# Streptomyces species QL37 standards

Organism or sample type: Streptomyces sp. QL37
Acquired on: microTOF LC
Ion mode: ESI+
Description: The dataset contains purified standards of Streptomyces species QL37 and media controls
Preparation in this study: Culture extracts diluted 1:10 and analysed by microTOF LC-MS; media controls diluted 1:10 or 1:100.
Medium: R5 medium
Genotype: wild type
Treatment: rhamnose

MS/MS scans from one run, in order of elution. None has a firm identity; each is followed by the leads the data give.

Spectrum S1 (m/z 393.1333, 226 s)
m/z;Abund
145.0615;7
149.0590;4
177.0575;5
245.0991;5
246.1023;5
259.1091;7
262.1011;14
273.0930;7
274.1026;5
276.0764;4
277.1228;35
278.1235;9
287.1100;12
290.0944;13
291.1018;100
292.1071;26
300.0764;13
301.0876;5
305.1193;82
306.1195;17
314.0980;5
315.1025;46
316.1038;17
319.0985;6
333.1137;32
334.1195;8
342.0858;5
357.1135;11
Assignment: Best ion formula, uncertain: C23H21O6+.
Peak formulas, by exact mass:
  357.1135 = C23H17O4+
  333.1137 = C21H17O4+
  319.0985 = C20H15O4+
  315.1025 = C21H15O3+
  305.1193 = C20H17O3+
  301.0876 = C20H13O3+
  291.1018 = C19H15O3+
  277.1228 = C19H17O2+
  273.0930 = C19H13O2+
  259.1091 = C19H15O+
  149.0590 = C9H9O2+

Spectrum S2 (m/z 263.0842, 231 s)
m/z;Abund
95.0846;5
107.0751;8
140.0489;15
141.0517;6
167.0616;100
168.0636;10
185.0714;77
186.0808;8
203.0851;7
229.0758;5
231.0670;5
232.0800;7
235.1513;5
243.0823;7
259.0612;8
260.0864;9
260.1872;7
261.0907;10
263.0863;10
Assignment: [M+H]+ of C16H10N2O2; best candidate, uncertain: furan-2-yl(9H-pyrido[3,4-b]indol-1-yl)methanone, O=C(c1ccco1)c1nccc2c1[nH]c1ccccc12.
Chance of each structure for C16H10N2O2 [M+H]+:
  furan-2-yl(9H-pyrido[3,4-b]indol-1-yl)methanone, O=C(c1ccco1)c1nccc2c1[nH]c1ccccc12 (0.61)
  furan-2-yl(pyrrolo[1,2-a]quinoxalin-4-yl)methanone, O=C(c1ccco1)c1nc2ccccc2n2cccc12 (0.03)
  something else (0.36)
Peak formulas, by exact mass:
  167.0616 = C11H7N2+
  140.0489 = C10H6N+

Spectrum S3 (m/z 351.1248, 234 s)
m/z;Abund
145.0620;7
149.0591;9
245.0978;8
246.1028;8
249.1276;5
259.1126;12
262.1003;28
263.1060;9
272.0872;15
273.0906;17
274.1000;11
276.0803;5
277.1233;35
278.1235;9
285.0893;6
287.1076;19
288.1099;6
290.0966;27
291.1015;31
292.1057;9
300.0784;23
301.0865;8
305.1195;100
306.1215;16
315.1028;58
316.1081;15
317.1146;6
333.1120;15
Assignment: C21H19O5+; most likely C21H18O5 as [M+H]+. No structure assigned.
Peak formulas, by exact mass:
  333.1120 = C21H17O4+
  315.1028 = C21H15O3+
  305.1195 = C20H17O3+
  301.0865 = C20H13O3+
  291.1015 = C19H15O3+
  287.1076 = C20H15O2+
  285.0893 = C20H13O2+
  277.1233 = C19H17O2+
  273.0906 = C19H13O2+
  259.1126 = C19H15O+
  249.1276 = C18H17O+
  245.0978 = C18H13O+
  149.0591 = C9H9O2+

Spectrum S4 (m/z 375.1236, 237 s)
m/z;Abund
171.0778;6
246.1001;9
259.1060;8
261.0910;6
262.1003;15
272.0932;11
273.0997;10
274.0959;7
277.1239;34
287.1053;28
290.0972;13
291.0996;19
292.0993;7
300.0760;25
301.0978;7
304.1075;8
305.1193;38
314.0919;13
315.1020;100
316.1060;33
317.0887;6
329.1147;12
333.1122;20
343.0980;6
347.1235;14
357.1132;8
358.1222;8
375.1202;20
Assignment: Best ion formula, uncertain: C23H19O5+.
Peak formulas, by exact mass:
  375.1202 = precursor
  357.1132 = C23H17O4+
  347.1235 = C22H19O4+
  343.0980 = C22H15O4+
  333.1122 = C21H17O4+
  329.1147 = C22H17O3+
  315.1020 = C21H15O3+
  305.1193 = C20H17O3+
  291.0996 = C19H15O3+
  287.1053 = C20H15O2+
  277.1239 = C19H17O2+
  261.0910 = C18H13O2+

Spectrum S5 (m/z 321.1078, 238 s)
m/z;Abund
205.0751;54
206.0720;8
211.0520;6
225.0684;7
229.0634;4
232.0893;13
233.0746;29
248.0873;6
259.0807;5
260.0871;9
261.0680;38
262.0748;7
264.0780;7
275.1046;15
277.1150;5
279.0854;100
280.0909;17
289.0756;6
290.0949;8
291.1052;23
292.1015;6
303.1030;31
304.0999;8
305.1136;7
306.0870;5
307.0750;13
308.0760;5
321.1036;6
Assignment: Best ion formula, uncertain: C20H15O4+. The selected precursor is its M+2 isotope peak.

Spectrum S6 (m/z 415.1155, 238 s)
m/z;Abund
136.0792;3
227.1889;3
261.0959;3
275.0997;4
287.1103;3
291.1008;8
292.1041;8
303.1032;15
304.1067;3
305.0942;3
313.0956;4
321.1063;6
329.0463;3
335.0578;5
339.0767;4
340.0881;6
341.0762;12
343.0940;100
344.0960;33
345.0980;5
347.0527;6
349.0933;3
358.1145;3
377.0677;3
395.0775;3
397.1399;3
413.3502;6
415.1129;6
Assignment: Best ion formula, uncertain: C23H20NaO6+. Another ion of the same compound would help confirm this.
Peak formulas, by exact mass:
  415.1129 = precursor
  347.0527 = C18H12NaO6+
  341.0762 = C20H14NaO4+
  335.0578 = C19H11O6+
  303.1032 = C20H15O3+

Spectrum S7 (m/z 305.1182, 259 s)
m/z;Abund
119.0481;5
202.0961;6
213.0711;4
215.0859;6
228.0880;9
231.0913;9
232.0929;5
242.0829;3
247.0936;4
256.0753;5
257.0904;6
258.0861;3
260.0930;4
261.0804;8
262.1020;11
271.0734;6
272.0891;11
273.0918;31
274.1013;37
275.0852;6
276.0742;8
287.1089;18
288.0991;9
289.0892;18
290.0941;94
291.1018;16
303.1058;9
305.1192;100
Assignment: C20H17O3+; most likely C20H16O3 as [M+H]+. No structure assigned.
Chance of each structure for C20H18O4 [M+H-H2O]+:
  Rubiginone B1, COc1cccc2c1C(=O)c1ccc3c(c1C2=O)C(O)CC(C)C3 (0.14)
  something else (0.86)
Peak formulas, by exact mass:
  305.1192 = precursor
  291.1018 = C19H15O3+
  289.0892 = C19H13O3+
  287.1089 = C20H15O2+
  273.0918 = C19H13O2+
  271.0734 = C19H11O2+
  215.0859 = C17H11+
  213.0711 = C17H9+
  119.0481 = C8H7O+

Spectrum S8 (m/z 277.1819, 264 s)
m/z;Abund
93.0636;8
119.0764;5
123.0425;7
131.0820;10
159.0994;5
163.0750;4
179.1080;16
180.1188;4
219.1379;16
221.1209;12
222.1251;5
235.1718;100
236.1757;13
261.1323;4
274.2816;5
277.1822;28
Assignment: C17H25O3+; most likely C17H24O3 as [M+H]+. No structure assigned.
Chance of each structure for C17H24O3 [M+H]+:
  (2,6-ditert-butyl-4-formylphenyl) acetate, CC(=O)Oc1c(C(C)(C)C)cc(C=O)cc1C(C)(C)C (0.11)
  something else (0.89)
Peak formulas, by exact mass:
  277.1822 = precursor
  235.1718 = C15H23O2+
  219.1379 = C14H19O2+
  179.1080 = C11H15O2+
  123.0425 = C7H7O2+

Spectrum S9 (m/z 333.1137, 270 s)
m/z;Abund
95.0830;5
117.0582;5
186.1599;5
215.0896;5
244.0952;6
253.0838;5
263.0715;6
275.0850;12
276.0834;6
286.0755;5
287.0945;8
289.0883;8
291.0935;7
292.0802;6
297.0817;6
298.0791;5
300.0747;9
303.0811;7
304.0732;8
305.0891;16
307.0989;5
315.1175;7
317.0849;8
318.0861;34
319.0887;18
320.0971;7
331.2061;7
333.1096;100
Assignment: Best ion formula, uncertain: C21H17O4+. A better scan would help confirm this.

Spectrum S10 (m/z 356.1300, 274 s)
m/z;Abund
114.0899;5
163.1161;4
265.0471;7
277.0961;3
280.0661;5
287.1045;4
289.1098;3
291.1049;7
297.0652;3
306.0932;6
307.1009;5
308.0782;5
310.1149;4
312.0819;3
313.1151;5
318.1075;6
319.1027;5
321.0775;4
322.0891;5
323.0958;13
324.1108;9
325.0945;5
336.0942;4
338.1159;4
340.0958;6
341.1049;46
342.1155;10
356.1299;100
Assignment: Formula candidates: C23H18NO3+, score 0.82; C15H22N3O5S+, score 0.16. If C23H18NO3+: assigned ions: 342.1155 C22H16NO3+, 340.0958 C22H14NO3+, 338.1159 C23H16NO2+, 322.0891 C22H12NO2+, 306.0932 C22H12NO+, 287.1045 C20H15O2+.

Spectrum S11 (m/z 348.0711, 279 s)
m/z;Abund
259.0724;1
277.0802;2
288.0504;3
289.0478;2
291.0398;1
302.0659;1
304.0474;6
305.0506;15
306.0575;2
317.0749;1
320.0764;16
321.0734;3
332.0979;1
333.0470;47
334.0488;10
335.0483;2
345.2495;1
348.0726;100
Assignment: Mass differences fit CO to 320.0764. Formula candidates: C14H15NNaO8+, score 0.19.

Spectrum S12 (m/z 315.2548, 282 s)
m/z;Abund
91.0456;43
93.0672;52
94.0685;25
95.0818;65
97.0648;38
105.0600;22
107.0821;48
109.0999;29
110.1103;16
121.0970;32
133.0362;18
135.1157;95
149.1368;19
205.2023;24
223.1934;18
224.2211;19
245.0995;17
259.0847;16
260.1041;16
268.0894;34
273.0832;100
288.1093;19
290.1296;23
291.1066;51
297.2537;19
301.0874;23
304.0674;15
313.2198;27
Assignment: Best ion formula, uncertain: C18H35O4+. Some main peaks are unassigned, so the spectrum may be mixed.

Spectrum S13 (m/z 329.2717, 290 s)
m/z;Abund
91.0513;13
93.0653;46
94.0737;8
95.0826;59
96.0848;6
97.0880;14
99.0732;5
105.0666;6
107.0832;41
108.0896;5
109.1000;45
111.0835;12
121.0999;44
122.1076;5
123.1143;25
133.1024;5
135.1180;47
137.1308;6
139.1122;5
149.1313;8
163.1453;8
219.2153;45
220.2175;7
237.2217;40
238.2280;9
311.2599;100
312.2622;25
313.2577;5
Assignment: C19H37O4+; most likely C19H36O4 as [M+H]+. No structure assigned. Some main peaks are unassigned, so the spectrum may be mixed.

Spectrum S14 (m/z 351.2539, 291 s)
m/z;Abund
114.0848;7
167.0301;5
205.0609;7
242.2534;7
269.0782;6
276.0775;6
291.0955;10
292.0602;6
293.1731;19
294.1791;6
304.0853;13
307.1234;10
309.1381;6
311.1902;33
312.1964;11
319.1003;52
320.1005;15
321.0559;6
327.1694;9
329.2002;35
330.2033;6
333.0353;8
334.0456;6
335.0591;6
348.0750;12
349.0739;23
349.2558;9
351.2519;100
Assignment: Composition C19H36NaO4+; not identified further. Another ion of the same compound would help confirm this. Some main peaks are unassigned, so the spectrum may be mixed.

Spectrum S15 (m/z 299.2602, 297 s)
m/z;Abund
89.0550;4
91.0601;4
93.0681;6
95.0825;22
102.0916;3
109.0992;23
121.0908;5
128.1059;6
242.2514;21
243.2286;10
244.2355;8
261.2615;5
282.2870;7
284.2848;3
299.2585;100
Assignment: Composition C18H35O3+; not identified further. A better scan would help confirm this.

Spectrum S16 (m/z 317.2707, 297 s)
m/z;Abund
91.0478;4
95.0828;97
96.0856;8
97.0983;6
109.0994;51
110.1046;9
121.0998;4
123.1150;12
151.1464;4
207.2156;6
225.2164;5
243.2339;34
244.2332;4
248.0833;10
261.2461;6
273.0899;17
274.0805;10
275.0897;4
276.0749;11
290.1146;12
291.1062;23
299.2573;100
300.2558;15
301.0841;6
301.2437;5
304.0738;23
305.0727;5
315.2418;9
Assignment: Probably MG 15:0, C18H36O4, as [M+H]+.

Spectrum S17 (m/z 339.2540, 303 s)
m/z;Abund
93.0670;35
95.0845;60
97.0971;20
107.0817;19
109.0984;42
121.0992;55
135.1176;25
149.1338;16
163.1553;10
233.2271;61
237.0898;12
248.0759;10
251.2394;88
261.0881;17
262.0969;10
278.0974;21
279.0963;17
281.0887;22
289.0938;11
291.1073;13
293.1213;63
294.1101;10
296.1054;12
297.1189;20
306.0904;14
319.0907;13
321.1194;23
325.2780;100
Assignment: Best ion formula, uncertain: C18H36NaO4+. Another ion of the same compound would help confirm this.
Peak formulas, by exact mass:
  251.2394 = C17H31O+
  233.2271 = C17H29+
  149.1338 = C11H17+
  135.1176 = C10H15+

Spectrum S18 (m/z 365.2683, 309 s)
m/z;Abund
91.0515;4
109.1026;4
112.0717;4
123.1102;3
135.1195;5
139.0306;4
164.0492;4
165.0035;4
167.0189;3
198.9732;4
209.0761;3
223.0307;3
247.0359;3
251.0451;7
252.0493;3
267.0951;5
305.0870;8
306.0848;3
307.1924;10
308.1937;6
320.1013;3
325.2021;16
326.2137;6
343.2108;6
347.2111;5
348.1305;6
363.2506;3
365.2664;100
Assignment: Composition C20H38NaO4+; not identified further. Another ion of the same compound would help confirm this.

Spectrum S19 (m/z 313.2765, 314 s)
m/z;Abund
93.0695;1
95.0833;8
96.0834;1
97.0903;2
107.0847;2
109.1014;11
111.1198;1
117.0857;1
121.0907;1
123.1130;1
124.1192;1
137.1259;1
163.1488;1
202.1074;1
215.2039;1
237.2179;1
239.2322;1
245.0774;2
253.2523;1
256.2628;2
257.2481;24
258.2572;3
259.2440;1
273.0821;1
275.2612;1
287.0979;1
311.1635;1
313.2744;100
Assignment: Best ion formula, uncertain: C19H37O3+.
Peak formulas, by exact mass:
  313.2744 = precursor
  275.2612 = C16H35O3+
  259.2440 = C19H31+
  257.2481 = C16H33O2+
  109.1014 = C8H13+
  107.0847 = C8H11+
  93.0695 = C7H9+
